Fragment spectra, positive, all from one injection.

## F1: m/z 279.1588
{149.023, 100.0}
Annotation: C16H23O4+; most likely C16H22O4 as [M+H]+. No structure assigned. Likely class: Benzene and substituted derivatives. Observed at 32.1 min.
Peaks: m/z 149.023 C8H5O3+
Structure candidates for C16H22O4 [M+H]+, most likely first: Dibutyl phthalate, CCCCOC(=O)c1ccccc1C(=O)OCCCC 28%; Octyl hydrogen phthalate, CCCCCCCCOC(=O)c1ccccc1C(=O)O 6%; Diisobutyl phthalate, CC(C)COC(=O)c1ccccc1C(=O)OCC(C)C 6%; not listed 60%

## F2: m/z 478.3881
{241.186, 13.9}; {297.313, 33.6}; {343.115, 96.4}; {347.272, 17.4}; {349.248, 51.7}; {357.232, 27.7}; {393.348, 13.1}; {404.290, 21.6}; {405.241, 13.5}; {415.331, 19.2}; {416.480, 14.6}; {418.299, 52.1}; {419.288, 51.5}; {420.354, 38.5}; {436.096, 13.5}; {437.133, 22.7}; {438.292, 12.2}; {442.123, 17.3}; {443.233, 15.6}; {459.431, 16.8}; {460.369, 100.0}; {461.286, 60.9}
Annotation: Ion formula probably C29H52NO4+. Some main peaks are unassigned, so the spectrum may be mixed. Observed at 32.4 min.

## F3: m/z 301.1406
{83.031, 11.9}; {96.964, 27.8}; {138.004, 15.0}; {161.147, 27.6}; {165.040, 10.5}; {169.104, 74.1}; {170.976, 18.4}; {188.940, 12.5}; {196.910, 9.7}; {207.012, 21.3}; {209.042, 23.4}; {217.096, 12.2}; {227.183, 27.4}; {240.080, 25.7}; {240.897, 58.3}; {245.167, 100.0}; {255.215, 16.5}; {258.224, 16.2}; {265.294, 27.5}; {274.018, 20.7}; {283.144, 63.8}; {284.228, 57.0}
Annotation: Ion formula probably C16H22NaO4+. A better scan would help confirm this. Some main peaks are unassigned, so the spectrum may be mixed. Observed at 32.5 min.

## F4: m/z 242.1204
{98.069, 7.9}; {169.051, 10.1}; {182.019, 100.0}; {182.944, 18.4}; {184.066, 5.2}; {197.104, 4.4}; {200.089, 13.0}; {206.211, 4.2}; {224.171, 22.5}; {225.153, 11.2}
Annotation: Ion formula probably C12H20NO2S+. A better scan would help confirm this. Some main peaks are unassigned, so the spectrum may be mixed. Observed at 32.6 min.

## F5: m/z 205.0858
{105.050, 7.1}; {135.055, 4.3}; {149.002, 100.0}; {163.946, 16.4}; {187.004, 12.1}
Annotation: Composition C12H13O3+; not identified further. A better scan would help confirm this. Some main peaks are unassigned, so the spectrum may be mixed. Observed at 32.6 min.

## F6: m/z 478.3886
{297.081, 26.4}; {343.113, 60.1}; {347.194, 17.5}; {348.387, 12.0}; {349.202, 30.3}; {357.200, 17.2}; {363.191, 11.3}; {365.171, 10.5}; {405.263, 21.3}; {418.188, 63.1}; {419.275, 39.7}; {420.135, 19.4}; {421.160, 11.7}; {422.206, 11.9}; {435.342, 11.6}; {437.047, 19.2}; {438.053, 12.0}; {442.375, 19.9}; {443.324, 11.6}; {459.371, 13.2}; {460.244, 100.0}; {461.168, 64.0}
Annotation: Ion formula probably C29H52NO4+. A better scan would help confirm this. Some main peaks are unassigned, so the spectrum may be mixed. Observed at 32.9 min.

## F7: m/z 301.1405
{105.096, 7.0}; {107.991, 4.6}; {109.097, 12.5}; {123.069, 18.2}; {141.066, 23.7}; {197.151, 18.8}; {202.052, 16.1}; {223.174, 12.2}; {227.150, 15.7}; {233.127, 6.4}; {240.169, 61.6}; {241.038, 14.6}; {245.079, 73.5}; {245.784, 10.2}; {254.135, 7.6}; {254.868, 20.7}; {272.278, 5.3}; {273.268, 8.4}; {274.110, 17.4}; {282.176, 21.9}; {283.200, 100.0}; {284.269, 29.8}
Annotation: Ion formula probably C16H22NaO4+. A better scan would help confirm this. Some main peaks are unassigned, so the spectrum may be mixed. Observed at 32.9 min.

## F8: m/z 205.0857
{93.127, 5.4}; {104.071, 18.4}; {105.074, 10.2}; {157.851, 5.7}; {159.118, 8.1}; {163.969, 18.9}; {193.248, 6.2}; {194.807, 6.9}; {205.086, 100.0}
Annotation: Ion formula probably C12H13O3+. A better scan would help confirm this. Observed at 33.0 min.

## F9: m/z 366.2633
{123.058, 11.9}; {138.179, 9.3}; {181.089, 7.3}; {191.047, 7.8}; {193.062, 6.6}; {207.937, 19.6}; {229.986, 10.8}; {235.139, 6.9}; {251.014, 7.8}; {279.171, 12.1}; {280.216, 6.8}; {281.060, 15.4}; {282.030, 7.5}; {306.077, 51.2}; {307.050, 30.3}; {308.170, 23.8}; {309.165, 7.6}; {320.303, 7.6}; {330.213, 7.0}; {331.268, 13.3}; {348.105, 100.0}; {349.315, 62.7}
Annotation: Ion formula probably C21H36NO4+. Some main peaks are unassigned, so the spectrum may be mixed. Observed at 33.1 min.

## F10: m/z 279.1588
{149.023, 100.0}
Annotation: C16H23O4+; most likely C16H22O4 as [M+H]+. No structure assigned. Likely class: Benzene and substituted derivatives. Observed at 33.1 min.
Peaks: m/z 149.023 C8H5O3+
Structure candidates for C16H22O4 [M+H]+, most likely first: Dibutyl phthalate, CCCCOC(=O)c1ccccc1C(=O)OCCCC 29%; Diisobutyl phthalate, CC(C)COC(=O)c1ccccc1C(=O)OCC(C)C 8%; Octyl hydrogen phthalate, CCCCCCCCOC(=O)c1ccccc1C(=O)O 7%; not listed 56%

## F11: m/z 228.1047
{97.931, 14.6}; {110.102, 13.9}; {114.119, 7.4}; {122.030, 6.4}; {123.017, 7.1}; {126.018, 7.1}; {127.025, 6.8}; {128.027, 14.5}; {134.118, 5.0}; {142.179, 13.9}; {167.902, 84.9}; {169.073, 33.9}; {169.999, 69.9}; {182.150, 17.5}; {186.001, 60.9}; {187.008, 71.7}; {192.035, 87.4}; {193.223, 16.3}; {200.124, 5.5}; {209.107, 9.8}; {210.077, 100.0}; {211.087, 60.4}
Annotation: Ion formula probably C11H18NO2S+. A better scan would help confirm this. Some main peaks are unassigned, so the spectrum may be mixed. Observed at 33.2 min.

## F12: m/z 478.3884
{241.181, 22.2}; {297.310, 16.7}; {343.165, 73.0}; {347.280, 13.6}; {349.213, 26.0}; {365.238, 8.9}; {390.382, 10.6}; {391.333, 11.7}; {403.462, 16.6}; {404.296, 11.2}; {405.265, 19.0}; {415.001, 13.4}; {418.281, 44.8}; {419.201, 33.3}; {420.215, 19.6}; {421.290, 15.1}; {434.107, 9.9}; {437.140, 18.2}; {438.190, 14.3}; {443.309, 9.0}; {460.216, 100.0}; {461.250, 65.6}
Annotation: Ion formula probably C29H52NO4+. A better scan would help confirm this. Some main peaks are unassigned, so the spectrum may be mixed. Observed at 33.3 min.

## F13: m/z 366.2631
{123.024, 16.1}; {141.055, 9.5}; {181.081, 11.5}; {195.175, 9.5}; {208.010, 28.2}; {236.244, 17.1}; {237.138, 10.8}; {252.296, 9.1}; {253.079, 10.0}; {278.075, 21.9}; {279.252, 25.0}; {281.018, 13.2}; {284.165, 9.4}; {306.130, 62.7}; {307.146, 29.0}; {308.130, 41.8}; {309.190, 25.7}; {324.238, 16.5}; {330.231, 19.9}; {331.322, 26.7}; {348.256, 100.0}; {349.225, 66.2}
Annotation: Ion formula probably C21H36NO4+. Some main peaks are unassigned, so the spectrum may be mixed. Observed at 33.5 min.

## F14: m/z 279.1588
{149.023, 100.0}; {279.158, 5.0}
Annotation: C16H23O4+; most likely C16H22O4 as [M+H]+. No structure assigned. Likely class: Benzene and substituted derivatives. Observed at 33.6 min.
Peaks: m/z 149.023 C8H5O3+; m/z 279.158 C16H23O4+ (precursor)
Structure candidates for C16H22O4 [M+H]+, most likely first: Dibutyl phthalate, CCCCOC(=O)c1ccccc1C(=O)OCCCC 27%; Diisobutyl phthalate, CC(C)COC(=O)c1ccccc1C(=O)OCC(C)C 6%; Octyl hydrogen phthalate, CCCCCCCCOC(=O)c1ccccc1C(=O)O 6%; not listed 61%

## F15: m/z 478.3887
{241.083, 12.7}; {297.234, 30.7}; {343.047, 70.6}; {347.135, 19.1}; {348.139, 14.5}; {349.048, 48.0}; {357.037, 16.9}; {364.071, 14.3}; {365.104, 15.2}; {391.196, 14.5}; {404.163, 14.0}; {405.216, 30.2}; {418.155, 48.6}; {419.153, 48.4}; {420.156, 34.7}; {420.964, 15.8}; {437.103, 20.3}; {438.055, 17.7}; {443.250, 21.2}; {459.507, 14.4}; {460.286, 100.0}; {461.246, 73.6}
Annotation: Ion formula probably C29H52NO4+. Some main peaks are unassigned, so the spectrum may be mixed. Observed at 33.7 min.

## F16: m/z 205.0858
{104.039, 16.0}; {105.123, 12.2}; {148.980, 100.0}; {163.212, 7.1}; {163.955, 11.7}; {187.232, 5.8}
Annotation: Ion formula probably C12H13O3+. A better scan would help confirm this. Some main peaks are unassigned, so the spectrum may be mixed. Observed at 33.9 min.

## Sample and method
Source: Homo sapiens
Instrument: LTQ Velos ETD
Sample: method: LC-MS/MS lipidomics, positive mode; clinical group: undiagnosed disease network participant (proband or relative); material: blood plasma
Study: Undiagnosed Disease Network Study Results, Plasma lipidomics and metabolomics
